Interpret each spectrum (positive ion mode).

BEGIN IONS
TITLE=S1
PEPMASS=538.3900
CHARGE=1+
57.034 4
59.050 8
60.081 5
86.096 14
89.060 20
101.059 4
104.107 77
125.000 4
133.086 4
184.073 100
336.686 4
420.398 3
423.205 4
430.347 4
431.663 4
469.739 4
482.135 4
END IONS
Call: By mass alone: 104.107 C5H14NO+, 89.060 C4H9O2+, 86.096 C5H12N+, 59.050 C3H7O+. Commonly read as 104.107 (choline), 89.060 (polyethylene glycol unit), though other structures fit. Candidate ion formulas, none certain: C34H52NO4+ 0.33. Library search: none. RT = 7.2 min

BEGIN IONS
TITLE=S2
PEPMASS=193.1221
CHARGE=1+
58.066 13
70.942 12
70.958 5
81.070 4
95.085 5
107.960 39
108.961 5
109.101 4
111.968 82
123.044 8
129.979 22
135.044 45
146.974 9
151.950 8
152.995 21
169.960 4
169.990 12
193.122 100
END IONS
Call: Best ion formula, uncertain: C12H17O2+. The call may need more than this one scan. Much of the strong signal is not assigned to this ion. RT = 7.2 min

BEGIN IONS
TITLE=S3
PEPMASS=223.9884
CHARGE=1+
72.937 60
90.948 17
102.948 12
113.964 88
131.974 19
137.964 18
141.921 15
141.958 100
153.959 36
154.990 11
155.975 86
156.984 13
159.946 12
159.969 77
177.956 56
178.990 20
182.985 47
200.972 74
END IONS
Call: Reads as inorganic or metal-containing ion. (p = 0.80). RT = 7.2 min

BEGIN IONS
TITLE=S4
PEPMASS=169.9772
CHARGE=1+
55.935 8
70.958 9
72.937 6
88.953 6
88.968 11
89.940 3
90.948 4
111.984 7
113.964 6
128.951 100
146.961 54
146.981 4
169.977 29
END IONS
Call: Reads as inorganic or metal-containing ion. (p = 0.80). RT = 7.2 min

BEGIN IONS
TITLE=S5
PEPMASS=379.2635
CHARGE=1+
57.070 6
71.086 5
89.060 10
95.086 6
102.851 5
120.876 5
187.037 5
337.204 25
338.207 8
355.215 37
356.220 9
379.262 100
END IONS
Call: By mass alone: 95.086 C7H11+, 89.060 C4H9O2+, 71.086 C5H11+, 57.070 C4H9+. Commonly read as 89.060 (polyethylene glycol unit), though other structures fit. Formula: undetermined. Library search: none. RT = 7.2 min

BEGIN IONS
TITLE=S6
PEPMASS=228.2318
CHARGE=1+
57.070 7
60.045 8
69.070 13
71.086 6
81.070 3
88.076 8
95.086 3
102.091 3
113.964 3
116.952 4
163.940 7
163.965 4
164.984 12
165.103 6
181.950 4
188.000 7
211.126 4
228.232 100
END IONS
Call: C14H30NO+; most likely C14H29NO as [M+H]+. No structure assigned. RT = 7.2 min

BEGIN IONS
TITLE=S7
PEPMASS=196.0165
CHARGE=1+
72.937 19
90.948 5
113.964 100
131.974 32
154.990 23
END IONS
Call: Reads as inorganic or metal-containing ion. (p = 0.80). RT = 7.2 min

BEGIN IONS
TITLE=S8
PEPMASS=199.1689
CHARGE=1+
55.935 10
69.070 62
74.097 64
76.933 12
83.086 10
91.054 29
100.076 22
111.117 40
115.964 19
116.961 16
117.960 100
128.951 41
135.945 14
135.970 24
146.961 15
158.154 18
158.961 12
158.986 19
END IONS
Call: C12H23O2+; most likely C12H22O2 as [M+H]+. No structure assigned. Much of the strong signal is not assigned to this ion. RT = 7.2 min

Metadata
Source: Mus musculus
Mass spectrometer: Q Exactive
Method: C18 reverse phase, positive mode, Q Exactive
Health: healthy
Material: serum
Strain: C57BL/6N
Treatment: control (no sleep deprivation)
Extract: methanol-water (4:1)
Study: ONR Primary - plasma
